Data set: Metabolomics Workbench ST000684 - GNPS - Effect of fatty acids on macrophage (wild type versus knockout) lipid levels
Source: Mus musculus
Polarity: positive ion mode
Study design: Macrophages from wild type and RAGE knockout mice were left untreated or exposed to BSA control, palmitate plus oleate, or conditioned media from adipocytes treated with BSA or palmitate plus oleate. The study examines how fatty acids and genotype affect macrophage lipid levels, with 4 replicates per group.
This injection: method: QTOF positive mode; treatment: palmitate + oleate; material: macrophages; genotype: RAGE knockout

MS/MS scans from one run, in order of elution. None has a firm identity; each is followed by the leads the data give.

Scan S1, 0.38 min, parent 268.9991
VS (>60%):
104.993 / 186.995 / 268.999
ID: Likely salt cluster ion: C6H9O6Na4+. (p = 0.97)

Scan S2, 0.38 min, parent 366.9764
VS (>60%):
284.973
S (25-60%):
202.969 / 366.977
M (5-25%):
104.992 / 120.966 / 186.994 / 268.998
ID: Reads as inorganic or metal-containing ion. (p = 0.80)

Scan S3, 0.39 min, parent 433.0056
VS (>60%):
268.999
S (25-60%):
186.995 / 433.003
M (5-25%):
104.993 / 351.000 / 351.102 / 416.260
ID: Likely salt cluster ion: C10H15O10Na6+. (p = 0.83)

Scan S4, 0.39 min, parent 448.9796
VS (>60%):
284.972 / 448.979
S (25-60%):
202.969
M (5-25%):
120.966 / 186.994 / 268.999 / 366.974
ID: Reads as inorganic or metal-containing ion. (p = 0.80)

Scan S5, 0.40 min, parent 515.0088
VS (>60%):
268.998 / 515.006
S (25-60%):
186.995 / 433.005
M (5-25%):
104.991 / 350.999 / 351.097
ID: Likely salt cluster ion: C12H18O12Na7+. (p = 0.92)

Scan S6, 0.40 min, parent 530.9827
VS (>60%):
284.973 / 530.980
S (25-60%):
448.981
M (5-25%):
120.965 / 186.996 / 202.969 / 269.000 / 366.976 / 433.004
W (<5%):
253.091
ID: Reads as inorganic or metal-containing ion. (p = 0.80)

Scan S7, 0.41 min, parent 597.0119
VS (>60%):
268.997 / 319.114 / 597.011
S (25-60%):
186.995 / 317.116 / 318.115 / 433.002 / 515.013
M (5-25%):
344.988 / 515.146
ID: Likely salt cluster ion: C14H21O14Na8+. (p = 0.53)

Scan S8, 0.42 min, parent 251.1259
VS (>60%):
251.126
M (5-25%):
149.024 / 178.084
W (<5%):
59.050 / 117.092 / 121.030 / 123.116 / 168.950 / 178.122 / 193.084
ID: Tentative composition C12H20NaO4+.

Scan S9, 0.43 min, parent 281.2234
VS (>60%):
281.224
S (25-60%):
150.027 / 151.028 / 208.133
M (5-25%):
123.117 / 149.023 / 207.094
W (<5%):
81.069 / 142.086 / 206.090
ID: Tentative composition C19H30Na+. Another ion of the same compound would help confirm this.

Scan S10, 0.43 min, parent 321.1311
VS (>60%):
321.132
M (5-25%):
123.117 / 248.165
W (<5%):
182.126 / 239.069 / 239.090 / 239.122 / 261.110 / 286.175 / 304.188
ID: Tentative composition C15H22NaO6+.

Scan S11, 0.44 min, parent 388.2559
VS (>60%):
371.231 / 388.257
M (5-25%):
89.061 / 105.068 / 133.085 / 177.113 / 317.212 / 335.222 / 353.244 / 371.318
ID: Likely CCOC(=O)N1CCCC(N2CCC(C(=O)NC3(C)CCC3)CC2)CC1 (C20H35N3O3, [M+Na]+). (p = 0.81).
Peak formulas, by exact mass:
  388.257: C20H35N3NaO3+ (precursor)
  371.231: C20H32N2NaO3+ (loss of NH3)
Possible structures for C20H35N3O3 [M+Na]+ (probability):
  CCOC(=O)N1CCCC(N2CCC(C(=O)NC3(C)CCC3)CC2)CC1 (0.81)
  other (0.19)

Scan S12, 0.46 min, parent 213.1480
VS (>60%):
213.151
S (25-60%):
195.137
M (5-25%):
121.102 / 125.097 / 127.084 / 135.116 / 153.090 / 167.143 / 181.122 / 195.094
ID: Losses from the precursor: H2O to 195.137, CH4O to 181.122, CH2O2 to 167.143. Small ions: 125.097 C8H13O+, 121.102 C9H13+.

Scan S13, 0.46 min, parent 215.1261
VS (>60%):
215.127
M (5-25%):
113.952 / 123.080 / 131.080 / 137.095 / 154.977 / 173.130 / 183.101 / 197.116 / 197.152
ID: Tentative composition C11H19O4+. This scan alone may not settle the call.

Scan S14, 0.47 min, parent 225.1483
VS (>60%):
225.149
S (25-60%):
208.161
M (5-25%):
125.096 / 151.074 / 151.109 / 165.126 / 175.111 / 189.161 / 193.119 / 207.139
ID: Ion formula C13H21O3+; adduct and structure open.

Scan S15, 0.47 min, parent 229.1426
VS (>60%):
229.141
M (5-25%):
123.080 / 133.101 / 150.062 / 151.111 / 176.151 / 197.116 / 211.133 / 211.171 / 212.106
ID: Losses from the precursor: H2O to 211.133, CH4O to 197.116.

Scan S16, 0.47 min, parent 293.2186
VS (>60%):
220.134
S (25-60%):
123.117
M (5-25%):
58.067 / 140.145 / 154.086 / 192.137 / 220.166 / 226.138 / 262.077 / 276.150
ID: Small ions: 123.117 C9H15+.

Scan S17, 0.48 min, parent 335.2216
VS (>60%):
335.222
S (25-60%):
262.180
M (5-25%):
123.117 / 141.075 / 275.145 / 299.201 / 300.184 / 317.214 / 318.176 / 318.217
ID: Ion C20H31O4+, likely [M+H]+ of C20H30O4; structure open.

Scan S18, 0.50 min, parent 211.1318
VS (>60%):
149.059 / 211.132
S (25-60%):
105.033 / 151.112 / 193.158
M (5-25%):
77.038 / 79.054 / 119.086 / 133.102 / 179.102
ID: Tentative composition C12H19O3+. (p = 0.84).
Peak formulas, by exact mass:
  211.132: C12H19O3+ (precursor)
  151.112: C10H15O+ (loss of C2H4O2)
  149.059: C9H9O2+ (loss of C3H10O)
  133.102: C10H13+ (loss of C2H6O3)
  119.086: C9H11+ (loss of C3H8O3)
  105.033: C7H5O+ (loss of C5H14O2)
  79.054: C6H7+ (loss of C6H12O3)
  77.038: C6H5+ (loss of C6H14O3)

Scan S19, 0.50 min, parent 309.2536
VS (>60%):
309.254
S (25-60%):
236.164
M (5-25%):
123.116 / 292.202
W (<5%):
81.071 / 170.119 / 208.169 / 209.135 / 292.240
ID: Tentative composition C18H33N2O2+. (p = 0.74).
Peak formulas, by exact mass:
  309.254: C18H33N2O2+ (precursor)
  236.164: C14H22NO2+ (loss of C4H11N)
  208.169: C13H22NO+ (loss of C5H11NO)
  123.116: C9H15+ (loss of C9H18N2O2)
  81.071: C6H9+

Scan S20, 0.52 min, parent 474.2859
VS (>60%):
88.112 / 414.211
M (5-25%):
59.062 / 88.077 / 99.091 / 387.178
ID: Small ions: 99.091 C5H11N2+, 88.112 C5H14N+.

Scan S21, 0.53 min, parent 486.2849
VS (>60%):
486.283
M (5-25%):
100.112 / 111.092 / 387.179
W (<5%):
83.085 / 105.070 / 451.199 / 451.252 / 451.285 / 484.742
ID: Small ions: 111.092 C6H11N2+, 105.070 C8H9+, 100.112 C6H14N+, 83.085 C6H11+.

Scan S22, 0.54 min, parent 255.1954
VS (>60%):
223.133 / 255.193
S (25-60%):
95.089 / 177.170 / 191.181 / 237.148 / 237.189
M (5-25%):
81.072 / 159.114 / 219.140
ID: No confident match or formula.

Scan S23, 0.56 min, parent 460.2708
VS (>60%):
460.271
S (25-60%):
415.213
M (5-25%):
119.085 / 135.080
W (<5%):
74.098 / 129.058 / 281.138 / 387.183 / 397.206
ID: Tentative composition C26H38NO6+. (p = 0.59).
Peak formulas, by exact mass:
  460.271: C26H38NO6+ (precursor)
  415.213: C24H31O6+ (loss of C2H7N)
  387.183: C22H27O6+ (loss of C4H11N)
  281.138: C15H21O5+ (loss of C11H17NO)
  135.080: C9H11O+
  119.085: C9H11+

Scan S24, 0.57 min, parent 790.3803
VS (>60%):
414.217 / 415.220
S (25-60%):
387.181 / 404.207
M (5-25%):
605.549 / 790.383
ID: Tentative composition C44H56NO12+. Another ion of the same compound would help confirm this. (p = 0.61).
Peak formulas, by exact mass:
  790.383: C44H56NO12+ (precursor)
  414.217: C28H30O3+•
  404.207: C22H30NO6+
  387.181: C22H27O6+

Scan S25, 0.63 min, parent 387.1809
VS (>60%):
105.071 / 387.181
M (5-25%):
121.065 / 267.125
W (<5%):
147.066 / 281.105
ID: Ion C22H27O6+, likely [M+H]+ of C22H26O6; structure open. (p = 0.90).
Peak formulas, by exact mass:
  387.181: C22H27O6+ (precursor)
  267.125: C14H19O5+ (loss of C8H8O)
  147.066: C6H11O4+
  121.065: C8H9O+
  105.071: C8H9+
Possible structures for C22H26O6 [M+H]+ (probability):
  Cc1ccc(C2OC3COC(c4ccc(C)cc4)OC3C(C(O)CO)O2)cc1 (0.51)
  Cc1ccc(C2OCC(C3OC(c4ccc(C)cc4)OC3C(O)CO)O2)cc1 (0.05)
  Cc1ccc(C2OCC(C(O)C(O)C3COC(c4ccc(C)cc4)O3)O2)cc1 (0.04)
  other (0.40)

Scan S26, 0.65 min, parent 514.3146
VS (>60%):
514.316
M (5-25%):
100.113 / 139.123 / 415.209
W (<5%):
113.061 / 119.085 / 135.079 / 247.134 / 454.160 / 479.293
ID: Small ions: 139.123 C8H15N2+, 119.085 C9H11+, 100.113 C6H14N+.

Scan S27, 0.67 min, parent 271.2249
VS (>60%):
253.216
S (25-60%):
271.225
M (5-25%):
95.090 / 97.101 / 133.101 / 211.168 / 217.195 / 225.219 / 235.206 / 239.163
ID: Ion C16H31O3+, likely [M+H]+ of C16H30O3; structure open. This scan alone may not settle the call. (p = 0.85).
Peak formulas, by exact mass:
  271.225: C16H31O3+ (precursor)
  253.216: C16H29O2+ (loss of H2O)
  235.206: C16H27O+ (loss of 2 H2O)
  217.195: C16H25+ (loss of 3 H2O)
  211.168: C13H23O2+ (loss of C3H8O)
  133.101: C10H13+ (loss of C6H18O3)
  97.101: C7H13+ (loss of C9H18O3)
Possible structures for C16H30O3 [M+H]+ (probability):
  8-Oxohexadecanoic acid, CCCCCCCCC(=O)CCCCCCC(=O)O (0.07)
  4-keto palmitic acid, CCCCCCCCCCCCC(=O)CCC(=O)O (0.04)
  9-Oxohexadecanoic acid, CCCCCCCC(=O)CCCCCCCC(=O)O (0.03)
  other (0.86)

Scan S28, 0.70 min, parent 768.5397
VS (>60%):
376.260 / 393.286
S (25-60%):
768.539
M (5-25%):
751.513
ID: Tentatively CC(C)(C)C(=O)Nc1cc(NC(=O)C(C)(C)C)cc(NC(=O)C(C)(C)C)c1 (C21H33N3O3, [2M+NH4]+). Another ion of the same compound would help confirm this. (p = 0.58).
Peak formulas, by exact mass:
  768.539: C42H70N7O6+ (precursor)
  751.513: C42H67N6O6+ (loss of NH3)
  393.286: C21H37N4O3+
  376.260: C21H34N3O3+

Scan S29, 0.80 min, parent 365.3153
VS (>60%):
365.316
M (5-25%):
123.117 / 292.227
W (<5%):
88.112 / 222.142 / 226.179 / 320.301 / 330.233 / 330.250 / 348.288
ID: Tentative composition C22H41N2O2+. This scan alone may not settle the call. (p = 0.78).
Peak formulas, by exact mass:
  365.316: C22H41N2O2+ (precursor)
  348.288: C22H38NO2+ (loss of NH3)
  292.227: C18H30NO2+ (loss of C4H11N)
  226.179: C13H24NO2+ (loss of C9H17N)
  123.117: C9H15+
  88.112: C5H14N+
Possible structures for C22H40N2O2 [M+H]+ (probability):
  CC(C)C1C(=O)N(C2CC(C)(C)NC(C)(C)C2)C(=O)C1CCC(C)(C)C (0.08)
  CCC(C)(CC)C1C(=O)N(C2CC(C)(C)NC(C)(C)C2)C(=O)C1C(C)C (0.05)
  other (0.87)

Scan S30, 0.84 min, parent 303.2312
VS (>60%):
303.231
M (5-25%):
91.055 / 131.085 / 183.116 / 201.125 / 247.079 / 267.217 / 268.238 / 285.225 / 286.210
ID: Ion formula C20H31O2+; adduct and structure open.

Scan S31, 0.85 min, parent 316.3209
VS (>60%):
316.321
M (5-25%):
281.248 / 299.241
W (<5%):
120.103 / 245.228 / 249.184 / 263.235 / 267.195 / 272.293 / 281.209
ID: Small ions: 120.103 C5H14NO2+.

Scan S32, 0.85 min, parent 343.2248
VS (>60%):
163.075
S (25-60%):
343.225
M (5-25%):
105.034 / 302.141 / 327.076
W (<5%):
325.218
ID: Candidate ion formulas, none certain: C22H31O3+ (score 0.74, explains 60%); C17H31N2O5+ (score 0.12, explains 57%). Assuming C22H31O3+: main product ions: 325.218 C22H29O2+, 163.075 C10H11O2+, 105.034 C7H5O+. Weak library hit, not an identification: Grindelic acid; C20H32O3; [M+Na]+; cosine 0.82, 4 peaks.

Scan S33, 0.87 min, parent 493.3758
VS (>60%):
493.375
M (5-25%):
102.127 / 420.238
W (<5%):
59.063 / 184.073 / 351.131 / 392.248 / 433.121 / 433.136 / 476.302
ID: Small ions: 102.127 C6H16N+.

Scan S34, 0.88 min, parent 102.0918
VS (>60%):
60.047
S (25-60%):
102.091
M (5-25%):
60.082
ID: Tentative composition C5H12NO+.
